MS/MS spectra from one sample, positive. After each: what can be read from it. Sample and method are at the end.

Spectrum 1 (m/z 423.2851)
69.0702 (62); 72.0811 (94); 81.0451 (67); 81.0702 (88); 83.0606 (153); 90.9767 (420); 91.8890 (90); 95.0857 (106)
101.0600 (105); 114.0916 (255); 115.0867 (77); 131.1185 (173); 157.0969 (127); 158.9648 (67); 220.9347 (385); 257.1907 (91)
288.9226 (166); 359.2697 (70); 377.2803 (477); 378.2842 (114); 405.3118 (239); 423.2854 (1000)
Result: Ion formula probably C23H39N2O5+. Retention 4.3 min.
Fragment ions: 423.2854: C23H39N2O5+ (precursor) | 377.2803: C22H37N2O3+ loss of CH2O2 | 359.2697: C22H35N2O2+ loss of CH2O2 + H2O | 257.1907: C18H25O+ | 157.0969: C7H13N2O2+ | 131.1185: C6H15N2O+ | 115.0867: C5H11N2O+ | 114.0916: C6H12NO+ | 101.0600: C5H9O2+ | 95.0857: C7H11+ | 83.0606: C4H7N2+ | 81.0702: C6H9+ | 81.0451: C4H5N2+ | 72.0811: C4H10N+ | 69.0702: C5H9+

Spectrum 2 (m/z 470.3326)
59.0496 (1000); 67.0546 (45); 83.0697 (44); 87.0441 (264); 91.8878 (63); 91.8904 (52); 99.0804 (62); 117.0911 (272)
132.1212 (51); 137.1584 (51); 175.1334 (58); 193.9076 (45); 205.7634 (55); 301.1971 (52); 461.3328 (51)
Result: Ion formula probably C22H48NO9+. Retention 4.3 min.
Fragment ions: 175.1334: C9H19O3+ | 117.0911: C6H13O2+ | 99.0804: C6H11O+ | 87.0441: C4H7O2+ | 67.0546: C5H7+ | 59.0496: C3H7O+

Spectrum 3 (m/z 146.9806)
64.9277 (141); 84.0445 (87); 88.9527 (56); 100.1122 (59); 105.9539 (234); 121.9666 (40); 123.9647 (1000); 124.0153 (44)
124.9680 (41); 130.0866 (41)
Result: Likely inorganic or metal-containing ion. Retention 4.3 min.

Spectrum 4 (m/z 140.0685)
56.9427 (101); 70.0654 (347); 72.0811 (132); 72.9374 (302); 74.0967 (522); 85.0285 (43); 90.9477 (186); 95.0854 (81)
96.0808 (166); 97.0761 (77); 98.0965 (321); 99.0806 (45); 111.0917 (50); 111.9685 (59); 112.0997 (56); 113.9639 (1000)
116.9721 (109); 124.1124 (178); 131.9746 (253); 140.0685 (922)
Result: Ion formula probably C5H11NNaO2+. The call may need more than this one scan. Some main peaks are unassigned, so the spectrum may be mixed. Retention 4.3 min.

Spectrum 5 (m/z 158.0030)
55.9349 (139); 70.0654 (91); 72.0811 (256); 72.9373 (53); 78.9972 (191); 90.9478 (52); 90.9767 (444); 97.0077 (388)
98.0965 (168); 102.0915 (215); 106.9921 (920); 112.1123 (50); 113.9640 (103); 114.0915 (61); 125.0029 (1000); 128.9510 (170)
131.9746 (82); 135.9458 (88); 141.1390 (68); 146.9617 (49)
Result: Unassigned. Retention 4.3 min.

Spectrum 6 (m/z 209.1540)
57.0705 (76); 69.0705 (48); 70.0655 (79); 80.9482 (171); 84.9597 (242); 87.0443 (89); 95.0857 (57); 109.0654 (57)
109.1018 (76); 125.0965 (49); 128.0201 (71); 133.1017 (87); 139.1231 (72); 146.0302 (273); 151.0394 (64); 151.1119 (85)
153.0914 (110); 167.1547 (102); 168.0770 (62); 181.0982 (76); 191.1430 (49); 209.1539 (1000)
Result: Mass differences fit H2O to 191.1430, C4H8 to 153.0914. Low-mass fragments fit 167.1547 C10H19N2+, 153.0914 C9H13O2+, 151.1119 C10H15O+, 139.1231 C8H15N2+, 133.1017 C10H13+, 125.0965 C8H13O+, 109.1018 C8H13+, 109.0654 C7H9O+, 95.0857 C7H11+, 87.0443 C4H7O2+, 69.0705 C5H9+, 57.0705 C4H9+. Retention 4.3 min.

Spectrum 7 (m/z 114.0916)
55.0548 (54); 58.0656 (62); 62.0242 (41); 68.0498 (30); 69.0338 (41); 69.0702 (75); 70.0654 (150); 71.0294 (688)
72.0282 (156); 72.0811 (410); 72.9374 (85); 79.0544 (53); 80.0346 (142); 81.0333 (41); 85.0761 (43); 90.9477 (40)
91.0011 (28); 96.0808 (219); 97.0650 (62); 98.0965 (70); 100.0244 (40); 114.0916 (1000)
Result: C6H12NO+; most likely C6H11NO as [M+H]+. No structure assigned. Retention 4.4 min.

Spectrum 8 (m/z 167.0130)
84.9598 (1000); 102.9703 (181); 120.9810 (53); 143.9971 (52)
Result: Likely inorganic or metal-containing ion. Retention 4.4 min.

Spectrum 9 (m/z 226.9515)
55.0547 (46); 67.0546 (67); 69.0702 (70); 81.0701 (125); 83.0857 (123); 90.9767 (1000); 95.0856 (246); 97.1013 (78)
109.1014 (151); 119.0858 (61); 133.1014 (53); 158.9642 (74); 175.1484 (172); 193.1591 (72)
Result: Reads as salt cluster ion (C3HO4F3Na3+). Retention 4.4 min.

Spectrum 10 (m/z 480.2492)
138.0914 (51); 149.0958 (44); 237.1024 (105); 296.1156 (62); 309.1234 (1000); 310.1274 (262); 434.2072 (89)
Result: Ion formula probably C27H34N3O5+. Retention 4.4 min.
Fragment ions: 434.2072: C25H28N3O4+ loss of C2H6O | 309.1234: C18H17N2O3+ | 237.1024: C15H13N2O+ | 149.0958: C10H13O+ | 138.0914: C8H12NO+

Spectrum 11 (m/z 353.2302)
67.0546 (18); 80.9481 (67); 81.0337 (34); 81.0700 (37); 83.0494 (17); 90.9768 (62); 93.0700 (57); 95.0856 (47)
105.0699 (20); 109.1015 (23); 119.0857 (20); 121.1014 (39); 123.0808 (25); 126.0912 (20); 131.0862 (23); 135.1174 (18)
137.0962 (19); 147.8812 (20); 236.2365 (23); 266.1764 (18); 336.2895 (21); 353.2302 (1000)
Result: Ion formula probably C18H34NaO5+. A better scan would help confirm this. Retention 4.4 min.
Fragment ions: 353.2302: C18H34NaO5+ (precursor) | 137.0962: C9H13O+ | 135.1174: C10H15+ | 131.0862: C10H11+ | 123.0808: C8H11O+ | 121.1014: C9H13+ | 119.0857: C9H11+ | 109.1015: C8H13+ | 105.0699: C8H9+ | 95.0856: C7H11+ | 93.0700: C7H9+ | 83.0494: C5H7O+ | 81.0700: C6H9+ | 81.0337: C5H5O+ | 67.0546: C5H7+

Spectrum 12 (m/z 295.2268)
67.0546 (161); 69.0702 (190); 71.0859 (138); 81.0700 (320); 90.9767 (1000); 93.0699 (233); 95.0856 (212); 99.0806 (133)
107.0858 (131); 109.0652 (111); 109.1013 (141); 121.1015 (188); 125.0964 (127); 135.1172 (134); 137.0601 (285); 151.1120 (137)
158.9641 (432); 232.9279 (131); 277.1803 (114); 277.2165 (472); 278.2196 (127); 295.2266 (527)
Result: C18H31O3+; most likely C18H30O3 as [M+H]+. No structure assigned. Retention 4.4 min.
Fragment ions: 295.2266: C18H31O3+ (precursor) | 277.2165: C18H29O2+ loss of H2O | 151.1120: C10H15O+ | 137.0601: C8H9O2+ | 135.1172: C10H15+ | 125.0964: C8H13O+ | 121.1015: C9H13+ | 109.1013: C8H13+ | 109.0652: C7H9O+ | 107.0858: C8H11+ | 99.0806: C6H11O+ | 95.0856: C7H11+ | 93.0699: C7H9+ | 81.0700: C6H9+ | 71.0859: C5H11+ | 69.0702: C5H9+ | 67.0546: C5H7+

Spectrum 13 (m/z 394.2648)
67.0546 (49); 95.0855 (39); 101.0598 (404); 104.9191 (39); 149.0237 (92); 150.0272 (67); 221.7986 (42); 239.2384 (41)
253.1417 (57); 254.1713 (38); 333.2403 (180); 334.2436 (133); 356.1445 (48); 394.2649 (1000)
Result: C21H38NaO5+; most likely C21H38O5 as [M+Na]+. No structure assigned. The selected precursor is its M+1 isotope peak. Retention 4.4 min.

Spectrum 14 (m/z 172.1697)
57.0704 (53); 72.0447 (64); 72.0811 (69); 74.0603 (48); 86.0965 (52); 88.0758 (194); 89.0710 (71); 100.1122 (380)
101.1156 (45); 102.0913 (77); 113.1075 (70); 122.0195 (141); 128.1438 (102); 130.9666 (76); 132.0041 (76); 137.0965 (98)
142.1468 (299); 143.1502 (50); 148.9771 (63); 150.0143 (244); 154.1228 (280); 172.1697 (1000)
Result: C10H22NO+; most likely C10H21NO as [M+H]+. No structure assigned. Retention 4.4 min.

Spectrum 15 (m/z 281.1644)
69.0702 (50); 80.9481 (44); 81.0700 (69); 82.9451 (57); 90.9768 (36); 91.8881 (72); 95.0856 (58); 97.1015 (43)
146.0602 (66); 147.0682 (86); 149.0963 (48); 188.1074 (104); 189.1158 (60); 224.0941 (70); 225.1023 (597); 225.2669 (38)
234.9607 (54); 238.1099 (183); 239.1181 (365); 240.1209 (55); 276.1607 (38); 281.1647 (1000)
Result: Ion formula probably C18H21N2O+. Retention 4.4 min.
Fragment ions: 281.1647: C18H21N2O+ (precursor) | 239.1181: C15H15N2O+ loss of C3H6 | 238.1099: C15H14N2O+• | 225.1023: C14H13N2O+ loss of C4H8 | 224.0941: C14H12N2O+• | 189.1158: C12H15NO+• | 188.1074: C12H14NO+ loss of C6H7N | 149.0963: C10H13O+ | 147.0682: C9H9NO+• | 146.0602: C9H8NO+ | 97.1015: C7H13+ | 95.0856: C7H11+ | 81.0700: C6H9+ | 69.0702: C5H9+

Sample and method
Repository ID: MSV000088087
